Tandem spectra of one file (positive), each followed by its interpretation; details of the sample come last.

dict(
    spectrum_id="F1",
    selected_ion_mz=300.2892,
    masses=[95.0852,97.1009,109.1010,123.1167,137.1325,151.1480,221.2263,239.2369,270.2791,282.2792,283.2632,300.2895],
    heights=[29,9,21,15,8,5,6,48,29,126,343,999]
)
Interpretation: Likely Palmitoylethanolamide, CCCCCCCCCCCCCCCC(=O)NCCO or a close isomer (C18H37NO2, [M+H]+). Likely class: Organonitrogen compounds. RT = 1353 s.
Ranked candidates for C18H37NO2 [M+H]+: Palmitoylethanolamide, CCCCCCCCCCCCCCCC(=O)NCCO (0.74); 2-aminoethyl hexadecanoate, CCCCCCCCCCCCCCCC(=O)OCCN (0.04); none of these (0.22)

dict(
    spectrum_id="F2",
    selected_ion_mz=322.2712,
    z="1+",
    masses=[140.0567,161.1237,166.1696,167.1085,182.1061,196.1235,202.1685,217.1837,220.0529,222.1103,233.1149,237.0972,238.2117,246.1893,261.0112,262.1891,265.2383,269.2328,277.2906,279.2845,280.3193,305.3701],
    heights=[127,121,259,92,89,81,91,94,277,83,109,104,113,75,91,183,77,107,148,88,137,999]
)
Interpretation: Composition C18H37NNaO2+; not identified further. This ion alone may not settle the call. RT = 1356 s

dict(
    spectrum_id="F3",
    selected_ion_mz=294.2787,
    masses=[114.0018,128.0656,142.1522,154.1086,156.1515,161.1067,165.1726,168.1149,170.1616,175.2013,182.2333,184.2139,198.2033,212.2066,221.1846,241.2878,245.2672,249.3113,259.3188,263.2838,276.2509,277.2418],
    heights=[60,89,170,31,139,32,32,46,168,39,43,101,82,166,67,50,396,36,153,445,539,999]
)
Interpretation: Composition C19H36NO+; not identified further. This scan alone may not settle the call. Some main peaks are unassigned, so the spectrum may be mixed. RT = 1357 s

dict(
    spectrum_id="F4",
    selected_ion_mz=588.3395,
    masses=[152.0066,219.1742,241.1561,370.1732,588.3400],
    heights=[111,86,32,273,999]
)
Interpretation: Likely CC(C)(C)c1cc(Cn2c(=O)[nH]c(=O)n(Cc3cc(C(C)(C)C)c(O)c(C(C)(C)C)c3)c2=O)cc(C(C)(C)C)c1O (C33H47N3O5, [M+Na]+). Likely class: Benzene and substituted derivatives. RT = 1357 s.
Ranked candidates for C33H47N3O5 [M+Na]+: CC(C)(C)c1cc(Cn2c(=O)[nH]c(=O)n(Cc3cc(C(C)(C)C)c(O)c(C(C)(C)C)c3)c2=O)cc(C(C)(C)C)c1O (0.75); none of these (0.25)

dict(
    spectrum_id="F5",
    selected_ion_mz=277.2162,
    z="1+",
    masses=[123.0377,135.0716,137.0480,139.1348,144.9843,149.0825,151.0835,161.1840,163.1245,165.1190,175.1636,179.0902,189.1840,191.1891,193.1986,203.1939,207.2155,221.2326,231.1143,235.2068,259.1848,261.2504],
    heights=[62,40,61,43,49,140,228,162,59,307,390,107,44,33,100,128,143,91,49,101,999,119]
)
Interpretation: Composition C18H29O2+; not identified further. This scan alone may not settle the call. Some main peaks are unassigned, so the spectrum may be mixed. RT = 1359 s

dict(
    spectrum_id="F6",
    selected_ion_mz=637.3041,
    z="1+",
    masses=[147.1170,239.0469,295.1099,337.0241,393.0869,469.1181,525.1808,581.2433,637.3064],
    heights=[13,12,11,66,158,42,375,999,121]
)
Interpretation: Best ion formula, uncertain: C33H51O8P2+. This ion alone may not settle the call. RT = 1362 s

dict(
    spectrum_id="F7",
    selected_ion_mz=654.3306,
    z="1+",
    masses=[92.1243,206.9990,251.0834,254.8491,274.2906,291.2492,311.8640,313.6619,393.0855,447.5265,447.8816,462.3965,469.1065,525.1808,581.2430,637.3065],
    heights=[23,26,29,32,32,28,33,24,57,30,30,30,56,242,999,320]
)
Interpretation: Best ion formula, uncertain: C33H54NO8P2+. RT = 1362 s.
Ranked candidates for C33H50O8P2 [M+NH4]+: CC(C)(C)c1ccc(OP2(=O)OCC3(CO2)COP(=O)(Oc2ccc(C(C)(C)C)cc2C(C)(C)C)OC3)c(C(C)(C)C)c1 (0.33); none of these (0.67)

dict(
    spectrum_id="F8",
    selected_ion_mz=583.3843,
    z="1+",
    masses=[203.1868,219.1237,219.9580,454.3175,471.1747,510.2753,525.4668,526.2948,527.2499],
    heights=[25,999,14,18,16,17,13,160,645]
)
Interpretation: [M+NH4]+ of C33H47N3O5; best candidate, uncertain: CC(C)(C)c1cc(Cn2c(=O)[nH]c(=O)n(Cc3cc(C(C)(C)C)c(O)c(C(C)(C)C)c3)c2=O)cc(C(C)(C)C)c1O. Likely class: Benzene and substituted derivatives. This ion alone may not settle the call. RT = 1363 s

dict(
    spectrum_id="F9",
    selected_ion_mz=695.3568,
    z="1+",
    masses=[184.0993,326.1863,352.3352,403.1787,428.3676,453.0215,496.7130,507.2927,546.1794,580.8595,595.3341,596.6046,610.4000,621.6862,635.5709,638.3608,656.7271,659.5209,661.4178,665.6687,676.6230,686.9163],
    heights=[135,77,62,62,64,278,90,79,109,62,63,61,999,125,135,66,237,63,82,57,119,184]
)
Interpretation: Best ion formula, uncertain: C35H57N2O8P2+. This ion alone may not settle the call. Some main peaks are unassigned, so the spectrum may be mixed. RT = 1364 s

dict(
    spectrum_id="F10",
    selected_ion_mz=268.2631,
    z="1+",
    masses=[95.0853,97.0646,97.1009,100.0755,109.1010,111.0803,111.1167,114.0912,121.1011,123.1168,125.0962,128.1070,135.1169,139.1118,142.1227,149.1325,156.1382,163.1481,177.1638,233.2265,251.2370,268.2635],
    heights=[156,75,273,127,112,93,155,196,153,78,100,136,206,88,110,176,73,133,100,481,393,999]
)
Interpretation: Tentatively the lipid FA 17:1 amide (C17H33NO, [M+H]+). RT = 1367 s

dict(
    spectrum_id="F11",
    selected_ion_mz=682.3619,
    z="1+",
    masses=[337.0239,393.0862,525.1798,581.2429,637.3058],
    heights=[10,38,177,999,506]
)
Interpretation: Candidate ion formulas, none certain: C31H56NO15+ 0.44. Neutral losses: C2H7N to 637.3058. RT = 1370 s

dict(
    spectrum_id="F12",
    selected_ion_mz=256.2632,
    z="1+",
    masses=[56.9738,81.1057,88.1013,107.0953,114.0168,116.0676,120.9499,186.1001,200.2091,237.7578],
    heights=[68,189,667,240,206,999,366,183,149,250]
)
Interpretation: Best ion formula, uncertain: C16H34NO+. This scan alone may not settle the call. Some main peaks are unassigned, so the spectrum may be mixed. RT = 1381 s

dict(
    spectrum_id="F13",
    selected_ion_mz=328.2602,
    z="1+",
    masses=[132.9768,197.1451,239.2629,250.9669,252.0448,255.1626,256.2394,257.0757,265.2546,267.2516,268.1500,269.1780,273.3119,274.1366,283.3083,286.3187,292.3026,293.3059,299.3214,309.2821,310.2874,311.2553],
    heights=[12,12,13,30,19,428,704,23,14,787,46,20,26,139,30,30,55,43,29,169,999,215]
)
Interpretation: Composition C20H35NNaO+; not identified further. This ion alone may not settle the call. Some main peaks are unassigned, so the spectrum may be mixed. RT = 1382 s

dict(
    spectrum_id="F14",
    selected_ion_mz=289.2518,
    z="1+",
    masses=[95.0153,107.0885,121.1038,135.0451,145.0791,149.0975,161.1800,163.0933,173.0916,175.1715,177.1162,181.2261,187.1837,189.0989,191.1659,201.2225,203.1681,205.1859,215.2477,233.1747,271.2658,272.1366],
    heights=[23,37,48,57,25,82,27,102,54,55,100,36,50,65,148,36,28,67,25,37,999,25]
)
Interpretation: Composition C20H33O+; not identified further. This scan alone may not settle the call. Some main peaks are unassigned, so the spectrum may be mixed. RT = 1384 s

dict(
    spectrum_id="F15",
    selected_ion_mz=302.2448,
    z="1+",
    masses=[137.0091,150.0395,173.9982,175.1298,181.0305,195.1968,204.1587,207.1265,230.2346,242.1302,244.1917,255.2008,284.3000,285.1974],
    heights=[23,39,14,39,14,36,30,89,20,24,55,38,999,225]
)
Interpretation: Composition C18H33NNaO+; not identified further. This ion alone may not settle the call. RT = 1393 s

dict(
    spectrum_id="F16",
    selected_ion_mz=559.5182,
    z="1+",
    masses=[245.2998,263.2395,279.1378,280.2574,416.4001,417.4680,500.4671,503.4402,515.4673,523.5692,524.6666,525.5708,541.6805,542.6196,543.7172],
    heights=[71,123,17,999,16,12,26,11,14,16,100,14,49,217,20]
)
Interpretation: Best ion formula, uncertain: C36H67N2O2+. This ion alone may not settle the call. Some main peaks are unassigned, so the spectrum may be mixed. RT = 1401 s

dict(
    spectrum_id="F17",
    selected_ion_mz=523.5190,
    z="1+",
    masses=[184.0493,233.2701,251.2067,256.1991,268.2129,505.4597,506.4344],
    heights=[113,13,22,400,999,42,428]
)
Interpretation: Composition C33H67N2O2+; not identified further. This scan alone may not settle the call. RT = 1405 s

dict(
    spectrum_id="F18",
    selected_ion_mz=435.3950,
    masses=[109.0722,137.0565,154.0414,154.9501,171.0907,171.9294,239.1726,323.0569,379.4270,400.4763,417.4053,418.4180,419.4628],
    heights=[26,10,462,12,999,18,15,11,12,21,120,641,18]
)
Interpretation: Best ion formula, uncertain: C27H51N2O2+. This scan alone may not settle the call. RT = 1406 s

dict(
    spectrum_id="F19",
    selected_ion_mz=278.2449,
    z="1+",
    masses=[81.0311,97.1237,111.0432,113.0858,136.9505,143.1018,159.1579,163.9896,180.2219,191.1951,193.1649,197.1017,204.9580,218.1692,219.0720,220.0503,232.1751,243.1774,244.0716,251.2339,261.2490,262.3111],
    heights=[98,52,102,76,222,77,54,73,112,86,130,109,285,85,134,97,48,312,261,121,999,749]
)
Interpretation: Best ion formula, uncertain: C16H33NNaO+. This ion alone may not settle the call. Some main peaks are unassigned, so the spectrum may be mixed. RT = 1409 s

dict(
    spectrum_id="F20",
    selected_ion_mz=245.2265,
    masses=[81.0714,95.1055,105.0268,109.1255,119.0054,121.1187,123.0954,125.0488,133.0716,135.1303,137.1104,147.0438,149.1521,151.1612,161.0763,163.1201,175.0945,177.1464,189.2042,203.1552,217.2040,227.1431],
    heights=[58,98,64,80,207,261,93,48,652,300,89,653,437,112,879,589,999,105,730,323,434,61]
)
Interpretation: Best ion formula, uncertain: C18H29+. This scan alone may not settle the call. Some main peaks are unassigned, so the spectrum may be mixed. RT = 1411 s

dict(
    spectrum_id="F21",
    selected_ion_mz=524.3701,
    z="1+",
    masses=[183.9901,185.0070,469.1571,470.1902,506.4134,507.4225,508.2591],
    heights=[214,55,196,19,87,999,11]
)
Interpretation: Best ion formula, uncertain: C26H55NO7P+. This scan alone may not settle the call. Some main peaks are unassigned, so the spectrum may be mixed. RT = 1413 s

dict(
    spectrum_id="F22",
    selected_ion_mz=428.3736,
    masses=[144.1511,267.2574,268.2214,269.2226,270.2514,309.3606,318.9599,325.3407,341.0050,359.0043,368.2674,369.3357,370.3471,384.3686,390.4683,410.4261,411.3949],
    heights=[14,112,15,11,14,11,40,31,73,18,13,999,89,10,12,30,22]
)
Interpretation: Best ion formula, uncertain: C25H50NO4+. This scan alone may not settle the call. RT = 1415 s

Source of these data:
Sample origin: Homo sapiens
MS platform: LTQ Orbitrap Velos
Preparation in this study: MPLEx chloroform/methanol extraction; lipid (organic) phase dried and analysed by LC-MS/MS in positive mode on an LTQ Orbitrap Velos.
Material: Calu-3 2B4 cells
Time: 12 hours
Treatment: MERS-CoV expressing RFP infection
Method: lipidomics, positive mode
Dataset: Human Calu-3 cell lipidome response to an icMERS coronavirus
